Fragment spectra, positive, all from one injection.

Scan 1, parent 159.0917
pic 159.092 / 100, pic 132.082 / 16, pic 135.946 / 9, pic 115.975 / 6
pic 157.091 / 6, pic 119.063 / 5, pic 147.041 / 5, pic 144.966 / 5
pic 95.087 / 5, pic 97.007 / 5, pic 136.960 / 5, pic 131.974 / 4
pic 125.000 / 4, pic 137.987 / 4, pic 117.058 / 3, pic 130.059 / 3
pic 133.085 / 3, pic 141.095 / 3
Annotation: Tentative composition C10H11N2+. This spectrum alone may not be enough to confirm it. Retention 1.3 min.

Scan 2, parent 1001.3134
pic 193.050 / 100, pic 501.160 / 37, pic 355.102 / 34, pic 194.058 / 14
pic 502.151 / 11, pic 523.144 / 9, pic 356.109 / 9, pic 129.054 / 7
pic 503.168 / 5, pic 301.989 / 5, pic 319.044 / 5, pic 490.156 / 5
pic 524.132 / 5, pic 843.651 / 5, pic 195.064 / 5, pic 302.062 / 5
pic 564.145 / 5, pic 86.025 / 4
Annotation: The ion is C44H57O26+. This scan alone may not settle the call. Estimated probability 0.96. Retention 1.7 min.
Peaks: 355.102 C16H19O9+ | 319.044 C15H11O8+ | 193.050 C10H9O4+ | 129.054 C6H9O3+
Ranked candidates for C22H28O13 [2M+H]+: COc1cc2ccc(=O)oc2cc1OC1OC(COC2OC(C)C(O)C(O)C2O)C(O)C(O)C1O (30%) | something else (70%)

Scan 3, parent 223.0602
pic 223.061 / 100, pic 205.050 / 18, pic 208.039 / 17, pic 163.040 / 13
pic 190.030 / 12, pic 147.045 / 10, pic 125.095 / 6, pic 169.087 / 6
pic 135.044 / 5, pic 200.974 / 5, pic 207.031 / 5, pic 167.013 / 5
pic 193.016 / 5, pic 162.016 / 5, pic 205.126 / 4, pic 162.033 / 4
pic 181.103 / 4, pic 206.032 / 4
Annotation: Ion C11H11O5+, likely [M+H]+ of C11H10O5; structure open. Estimated probability 0.79. Retention 2.3 min.
Peaks: 223.061 C11H11O5+ (precursor) | 205.050 C11H9O4+ loss of H2O | 163.040 C9H7O3+ loss of C2H4O2 | 147.045 C9H7O2+ loss of C2H4O3 | 135.044 C8H7O2+ loss of C3H4O3
Ranked candidates for C11H10O5 [M+H]+: Leptodactylone, COc1cc(OC)c2ccc(=O)oc2c1O (7%) | Arteminin, COc1cc(OC)c2oc(=O)ccc2c1O (3%) | something else (90%)

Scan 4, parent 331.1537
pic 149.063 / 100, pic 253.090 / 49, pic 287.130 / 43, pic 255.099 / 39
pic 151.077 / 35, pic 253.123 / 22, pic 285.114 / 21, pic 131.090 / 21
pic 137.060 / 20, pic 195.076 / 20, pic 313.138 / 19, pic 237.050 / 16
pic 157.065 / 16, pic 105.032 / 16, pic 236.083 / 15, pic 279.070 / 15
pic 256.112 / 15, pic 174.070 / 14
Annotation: Tentative composition C19H23O5+. Some main peaks are unassigned, so the spectrum may be mixed. Retention 2.4 min.

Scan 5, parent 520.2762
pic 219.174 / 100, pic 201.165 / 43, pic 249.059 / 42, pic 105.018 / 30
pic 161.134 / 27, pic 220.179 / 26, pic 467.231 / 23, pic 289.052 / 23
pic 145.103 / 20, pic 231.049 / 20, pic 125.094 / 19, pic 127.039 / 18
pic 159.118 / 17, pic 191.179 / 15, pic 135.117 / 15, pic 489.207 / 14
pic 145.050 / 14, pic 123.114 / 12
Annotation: Ion C24H42NO11+, likely [M+NH4]+ of C24H38O11; structure open. Estimated probability 0.80. Retention 2.7 min.
Peaks: 467.231 C24H35O9+ loss of 2 H2O + NH3 | 249.059 C9H13O8+ | 231.049 C9H11O7+ | 219.174 C15H23O+ | 201.165 C15H21+ | 191.179 C14H23+ | 161.134 C12H17+ | 159.118 C12H15+ | 145.103 C11H13+ | 145.050 C6H9O4+ | 135.117 C10H15+ | 127.039 C6H7O3+ | 105.018 C3H5O4+

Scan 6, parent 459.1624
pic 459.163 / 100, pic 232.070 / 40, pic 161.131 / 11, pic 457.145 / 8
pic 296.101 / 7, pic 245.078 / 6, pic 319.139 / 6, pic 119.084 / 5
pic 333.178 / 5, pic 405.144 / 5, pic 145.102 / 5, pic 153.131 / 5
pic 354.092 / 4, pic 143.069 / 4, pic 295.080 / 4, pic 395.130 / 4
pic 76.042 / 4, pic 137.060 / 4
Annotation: Tentative composition C22H28NaO9+. Estimated probability 0.59. Retention 2.9 min.
Peaks: 459.163 C22H28NaO9+ (precursor) | 395.130 C17H24NaO9+ loss of C5H4 | 245.078 C12H14NaO4+ | 145.102 C11H13+ | 143.069 C5H12NaO3+ | 137.060 C8H9O2+
Ranked candidates for C22H28O9 [M+Na]+: COc1cc(C2OC(c3cc(OC)c(O)c(OC)c3)C(CO)C2CO)cc(OC)c1O (8%) | COc1cc(C(O)C(CO)Oc2c(OC)cc(C=CCO)cc2OC)cc(OC)c1O (7%) | COc1cc(CC2CO2)cc(OC)c1OC(C)C(O)c1cc(OC)c(OC)c(O)c1O (in silico) (5%) | something else (80%)

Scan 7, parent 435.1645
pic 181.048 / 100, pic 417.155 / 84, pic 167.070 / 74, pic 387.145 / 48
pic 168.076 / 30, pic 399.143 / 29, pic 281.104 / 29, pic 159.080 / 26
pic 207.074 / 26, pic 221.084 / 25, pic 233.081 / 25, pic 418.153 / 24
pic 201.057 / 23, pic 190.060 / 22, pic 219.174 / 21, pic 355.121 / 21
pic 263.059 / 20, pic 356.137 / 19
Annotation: Neutral losses: H2O to 417.155, 2 H2O to 399.143. Candidate ion formulas, none certain: C23H23N4O5+ (92% of fragment height). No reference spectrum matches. Retention 3.0 min.

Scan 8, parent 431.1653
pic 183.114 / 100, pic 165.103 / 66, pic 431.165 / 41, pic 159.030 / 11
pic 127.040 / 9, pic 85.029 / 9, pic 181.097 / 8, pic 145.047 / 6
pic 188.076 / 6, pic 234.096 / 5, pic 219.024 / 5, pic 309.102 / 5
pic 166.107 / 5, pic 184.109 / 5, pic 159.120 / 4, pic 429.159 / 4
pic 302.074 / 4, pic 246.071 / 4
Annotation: Tentative composition C18H27N2O10+. Estimated probability 0.53. Retention 3.1 min.
Peaks: 234.096 C9H16NO6+ loss of C9H11NO4 | 183.114 C9H15N2O2+ | 181.097 C9H13N2O2+ | 165.103 C9H13N2O+ | 159.030 C6H7O5+ | 127.040 C6H7O3+ | 85.029 C4H5O2+

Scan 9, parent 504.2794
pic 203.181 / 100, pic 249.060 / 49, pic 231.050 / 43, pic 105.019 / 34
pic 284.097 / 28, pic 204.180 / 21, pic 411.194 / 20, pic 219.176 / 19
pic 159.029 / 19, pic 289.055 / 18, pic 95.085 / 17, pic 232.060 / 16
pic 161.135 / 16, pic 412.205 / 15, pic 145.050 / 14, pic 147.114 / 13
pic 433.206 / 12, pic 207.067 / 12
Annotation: Tentative composition C24H42NO10+. Estimated probability 0.81. Retention 3.2 min.
Peaks: 433.206 C20H33O10+ loss of C4H9N | 289.055 C11H13O9+ | 284.097 C9H18NO9+ | 249.060 C9H13O8+ | 232.060 C12H10NO4+ | 231.050 C9H11O7+ | 219.176 C15H23O+ | 207.067 C11H11O4+ | 203.181 C15H23+ | 159.029 C6H7O5+ | 145.050 C6H9O4+ | 105.019 C3H5O4+ | 95.085 C7H11+

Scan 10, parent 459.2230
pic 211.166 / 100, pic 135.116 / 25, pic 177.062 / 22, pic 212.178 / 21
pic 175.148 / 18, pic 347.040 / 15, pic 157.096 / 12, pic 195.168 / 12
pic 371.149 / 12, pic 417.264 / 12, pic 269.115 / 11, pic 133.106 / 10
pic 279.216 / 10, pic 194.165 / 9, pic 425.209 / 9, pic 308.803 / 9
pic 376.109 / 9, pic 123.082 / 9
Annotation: The ion is C22H35O10+. This scan alone may not settle the call. Some main peaks are unassigned, so the spectrum may be mixed. Retention 3.2 min.

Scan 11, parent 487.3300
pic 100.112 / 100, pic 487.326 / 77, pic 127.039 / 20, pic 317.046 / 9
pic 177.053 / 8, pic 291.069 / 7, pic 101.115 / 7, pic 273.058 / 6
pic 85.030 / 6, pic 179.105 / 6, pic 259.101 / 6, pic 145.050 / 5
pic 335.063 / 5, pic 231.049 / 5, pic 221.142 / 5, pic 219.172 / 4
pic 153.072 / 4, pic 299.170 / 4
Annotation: Low-mass fragments fit 100.112 C6H14N+, 85.030 C4H5O2+. No formula scored well. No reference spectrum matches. Retention 3.3 min.

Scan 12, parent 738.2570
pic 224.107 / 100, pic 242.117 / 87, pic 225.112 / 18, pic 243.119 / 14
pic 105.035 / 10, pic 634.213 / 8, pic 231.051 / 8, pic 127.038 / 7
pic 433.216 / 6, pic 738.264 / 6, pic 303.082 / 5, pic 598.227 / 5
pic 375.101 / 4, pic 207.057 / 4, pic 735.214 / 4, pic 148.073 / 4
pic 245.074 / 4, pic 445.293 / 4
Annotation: Candidate ion formulas, none certain: C41H40NO12+ (94% of fragment height). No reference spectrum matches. Retention 3.3 min.

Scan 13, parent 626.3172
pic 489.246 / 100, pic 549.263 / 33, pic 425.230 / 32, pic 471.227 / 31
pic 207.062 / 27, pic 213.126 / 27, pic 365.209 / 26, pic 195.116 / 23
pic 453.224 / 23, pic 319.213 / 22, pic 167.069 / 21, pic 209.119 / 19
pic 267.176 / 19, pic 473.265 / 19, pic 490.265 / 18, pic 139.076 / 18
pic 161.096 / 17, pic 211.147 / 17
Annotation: No formula scored well. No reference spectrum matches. Retention 3.4 min.

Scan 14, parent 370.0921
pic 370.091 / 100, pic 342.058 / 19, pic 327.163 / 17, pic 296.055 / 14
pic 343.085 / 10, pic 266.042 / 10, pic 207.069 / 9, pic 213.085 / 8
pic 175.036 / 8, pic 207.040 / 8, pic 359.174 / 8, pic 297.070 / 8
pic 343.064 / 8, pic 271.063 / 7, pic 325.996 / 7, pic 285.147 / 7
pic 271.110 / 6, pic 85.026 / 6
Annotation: No formula scored well. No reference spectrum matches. Retention 3.4 min.

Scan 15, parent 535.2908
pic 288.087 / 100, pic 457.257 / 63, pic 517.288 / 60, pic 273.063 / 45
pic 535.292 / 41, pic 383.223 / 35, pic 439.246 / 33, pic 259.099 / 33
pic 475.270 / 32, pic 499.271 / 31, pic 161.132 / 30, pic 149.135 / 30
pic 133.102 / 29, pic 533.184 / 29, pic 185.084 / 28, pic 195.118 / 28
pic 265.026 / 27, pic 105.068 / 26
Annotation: Tentative composition C29H43O9+. Estimated probability 0.54. Retention 3.6 min.
Peaks: 535.292 C29H43O9+ (precursor) | 499.271 C29H39O7+ loss of 2 H2O | 475.270 C27H39O7+ loss of C2H4O2 | 457.257 C27H37O6+ loss of C2H6O3 | 439.246 C27H35O5+ loss of C2H8O4 | 383.223 C24H31O4+ loss of C5H12O5 | 273.063 C11H13O8+ | 259.099 C15H15O4+ | 195.118 C15H15+ | 161.132 C12H17+ | 133.102 C10H13+

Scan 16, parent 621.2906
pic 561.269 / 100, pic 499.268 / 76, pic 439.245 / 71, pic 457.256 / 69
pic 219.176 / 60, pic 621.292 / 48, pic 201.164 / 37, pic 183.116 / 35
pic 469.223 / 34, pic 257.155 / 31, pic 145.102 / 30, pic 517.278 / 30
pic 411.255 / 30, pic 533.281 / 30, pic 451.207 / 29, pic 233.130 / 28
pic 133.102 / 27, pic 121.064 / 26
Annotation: Neutral losses: C2H4O2 to 561.269. Low-mass fragments fit 145.102 C11H13+, 133.102 C10H13+. No formula scored well. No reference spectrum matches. Retention 3.8 min.

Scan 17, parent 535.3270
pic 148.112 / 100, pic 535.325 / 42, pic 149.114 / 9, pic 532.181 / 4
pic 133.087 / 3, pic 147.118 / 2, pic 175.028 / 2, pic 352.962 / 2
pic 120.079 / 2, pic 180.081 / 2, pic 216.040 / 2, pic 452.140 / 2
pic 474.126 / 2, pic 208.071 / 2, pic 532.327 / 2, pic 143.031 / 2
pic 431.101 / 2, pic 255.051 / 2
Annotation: Tentatively Sanjoinine A, CC(C)CC1N=C(O)C(NC(=O)C(Cc2ccccc2)N(C)C)C(C(C)C)Oc2ccc(cc2)C=CN=C1O or a related isomer (C31H42N4O4, [M+H]+). Estimated probability 0.52. Retention 4.0 min.
Peaks: 535.325 C31H43N4O4+ (precursor) | 148.112 C10H14N+
Ranked candidates for C31H42N4O4 [M+H]+: Sanjoinine A, CC(C)CC1N=C(O)C(NC(=O)C(Cc2ccccc2)N(C)C)C(C(C)C)Oc2ccc(cc2)C=CN=C1O (19%) | Sanjoinine Ah1, CCC(C)C1NC(=O)C(NC(=O)C(Cc2ccccc2)N(C)C)C(C(C)C)Oc2ccc(cc2)C=CNC1=O (5%) | something else (76%)

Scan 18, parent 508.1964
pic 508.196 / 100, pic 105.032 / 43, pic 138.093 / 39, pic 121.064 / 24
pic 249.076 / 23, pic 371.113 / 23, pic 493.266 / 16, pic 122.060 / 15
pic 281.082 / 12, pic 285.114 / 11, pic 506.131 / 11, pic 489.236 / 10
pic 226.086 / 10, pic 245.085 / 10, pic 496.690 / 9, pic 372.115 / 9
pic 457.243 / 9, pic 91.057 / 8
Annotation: Low-mass fragments fit 138.093 C8H12NO+. Candidate ion formulas, none certain: C28H30NO8+ (67% of fragment height). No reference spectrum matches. Retention 4.1 min.

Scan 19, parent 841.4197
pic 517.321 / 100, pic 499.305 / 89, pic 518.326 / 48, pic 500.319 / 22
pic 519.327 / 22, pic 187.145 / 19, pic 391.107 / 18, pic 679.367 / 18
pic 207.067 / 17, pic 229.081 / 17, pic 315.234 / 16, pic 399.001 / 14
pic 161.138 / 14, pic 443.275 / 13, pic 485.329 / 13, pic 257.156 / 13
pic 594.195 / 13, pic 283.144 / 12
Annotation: Tentative composition C42H65O17+. Estimated probability 0.65. Retention 4.1 min.
Peaks: 679.367 C36H55O12+ loss of C6H10O5 | 499.305 C30H43O6+ | 443.275 C34H35+ | 391.107 C12H23O14+ | 315.234 C21H31O2+ | 257.156 C17H21O2+ | 207.067 C11H11O4+
Ranked candidates for C42H64O17 [M+H]+: CC(C)(O)CCC(=O)C(C)(O)C1C(O)CC2(C)C3CC=C4C(C=C(OC5OC(CO)C(OC6OC(CO)C(O)C(O)C6O)C(O)C5O)C(=O)C4(C)C)C3(C)C(=O)CC12C (20%) | CC(C)(O)CCC(=O)C(C)(O)C1C(O)CC2(C)C3CC=C4C(C=C(OC5OC(CO)C(O)C(O)C5OC5OC(CO)C(O)C(O)C5O)C(=O)C4(C)C)C3(C)C(=O)CC12C (4%) | something else (76%)

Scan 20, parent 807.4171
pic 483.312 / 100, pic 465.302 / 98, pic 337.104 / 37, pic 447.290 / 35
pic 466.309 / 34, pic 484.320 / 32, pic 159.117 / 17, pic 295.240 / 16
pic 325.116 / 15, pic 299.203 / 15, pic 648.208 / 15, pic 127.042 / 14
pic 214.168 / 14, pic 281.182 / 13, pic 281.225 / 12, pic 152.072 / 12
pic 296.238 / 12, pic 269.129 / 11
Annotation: Tentative composition C42H63O15+. Estimated probability 0.79. Retention 4.1 min.
Peaks: 483.312 C30H43O5+ | 447.290 C30H39O3+ | 325.116 C12H21O10+ | 299.203 C20H27O2+ | 295.240 C22H31+ | 281.225 C21H29+ | 159.117 C12H15+

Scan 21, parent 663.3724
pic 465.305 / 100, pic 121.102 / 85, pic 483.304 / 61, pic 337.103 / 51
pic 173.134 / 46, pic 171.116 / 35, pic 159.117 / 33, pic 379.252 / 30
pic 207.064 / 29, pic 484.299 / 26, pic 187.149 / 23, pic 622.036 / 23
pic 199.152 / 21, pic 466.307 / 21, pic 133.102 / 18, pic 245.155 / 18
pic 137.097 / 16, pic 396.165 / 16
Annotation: Tentative composition C36H55O11+. Estimated probability 0.82. Retention 4.2 min.
Peaks: 379.252 C22H35O5+ | 245.155 C16H21O2+ | 207.064 C11H11O4+ | 187.149 C14H19+ | 173.134 C13H17+ | 171.116 C13H15+ | 159.117 C12H15+ | 137.097 C9H13O+ | 133.102 C10H13+ | 121.102 C9H13+

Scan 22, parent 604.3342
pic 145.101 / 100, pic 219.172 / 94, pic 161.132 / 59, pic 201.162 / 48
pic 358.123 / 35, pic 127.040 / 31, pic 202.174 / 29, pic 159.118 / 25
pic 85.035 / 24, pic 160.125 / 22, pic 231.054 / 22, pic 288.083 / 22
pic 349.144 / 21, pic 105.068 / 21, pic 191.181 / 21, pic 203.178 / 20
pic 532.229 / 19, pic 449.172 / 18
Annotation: Tentative composition C29H50NO12+. Estimated probability 0.60. Retention 4.3 min.
Peaks: 191.181 C14H23+ | 161.132 C12H17+ | 159.118 C12H15+ | 145.101 C11H13+ | 127.040 C6H7O3+

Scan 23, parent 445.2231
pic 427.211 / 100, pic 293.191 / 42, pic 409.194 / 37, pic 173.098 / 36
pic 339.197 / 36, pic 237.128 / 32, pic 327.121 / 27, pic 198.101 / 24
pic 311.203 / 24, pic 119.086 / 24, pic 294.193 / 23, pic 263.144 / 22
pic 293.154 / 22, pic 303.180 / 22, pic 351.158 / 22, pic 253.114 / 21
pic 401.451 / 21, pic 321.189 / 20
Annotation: Tentative composition C25H33O7+. Estimated probability 0.60. Retention 4.3 min.
Peaks: 427.211 C25H31O6+ loss of H2O | 351.158 C22H23O4+ loss of C3H10O3 | 339.197 C22H27O3+ loss of C3H6O4 | 327.121 C19H19O5+ loss of C6H14O2 | 311.203 C21H27O2+ loss of C4H6O5 | 303.180 C15H27O6+ loss of C10H6O | 293.191 C21H25O+ loss of C4H8O6 | 293.154 C20H21O2+ loss of C5H12O5 | 263.144 C19H19O+ loss of C6H14O6 | 237.128 C17H17O+ | 119.086 C9H11+

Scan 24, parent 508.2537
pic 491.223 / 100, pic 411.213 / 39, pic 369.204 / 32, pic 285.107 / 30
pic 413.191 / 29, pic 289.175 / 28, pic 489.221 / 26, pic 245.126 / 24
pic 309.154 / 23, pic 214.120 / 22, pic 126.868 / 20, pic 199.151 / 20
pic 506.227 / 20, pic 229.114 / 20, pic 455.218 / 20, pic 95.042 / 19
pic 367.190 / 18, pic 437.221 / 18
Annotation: Tentative composition C26H38NO9+. Another ion of the same compound would help confirm this. Retention 4.4 min.

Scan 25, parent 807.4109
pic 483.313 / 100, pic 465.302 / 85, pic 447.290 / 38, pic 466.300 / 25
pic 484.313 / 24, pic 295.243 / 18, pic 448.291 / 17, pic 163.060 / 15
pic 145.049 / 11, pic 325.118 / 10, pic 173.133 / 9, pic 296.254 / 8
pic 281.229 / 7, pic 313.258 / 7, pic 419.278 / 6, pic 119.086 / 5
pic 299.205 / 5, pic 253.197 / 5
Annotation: Tentative composition C42H63O15+. Estimated probability 0.54. Retention 4.6 min.
Peaks: 483.313 C30H43O5+ | 447.290 C30H39O3+ | 419.278 C25H39O5+ | 295.243 C22H31+ | 281.229 C21H29+ | 253.197 C19H25+ | 173.133 C13H17+ | 163.060 C6H11O5+ | 145.049 C6H9O4+ | 119.086 C9H11+

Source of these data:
Sample origin: Citrus sinensis
MS platform: maXis 4G
Study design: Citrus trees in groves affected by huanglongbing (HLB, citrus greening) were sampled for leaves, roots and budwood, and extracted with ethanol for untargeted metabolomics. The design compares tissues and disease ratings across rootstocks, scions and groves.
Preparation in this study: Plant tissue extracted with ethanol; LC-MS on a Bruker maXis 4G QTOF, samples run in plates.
Genotype: rootstock: Swingle
Hlb disease rating: 2
Material: Roots
Strain: Valencia
Health: Unclassified
Study: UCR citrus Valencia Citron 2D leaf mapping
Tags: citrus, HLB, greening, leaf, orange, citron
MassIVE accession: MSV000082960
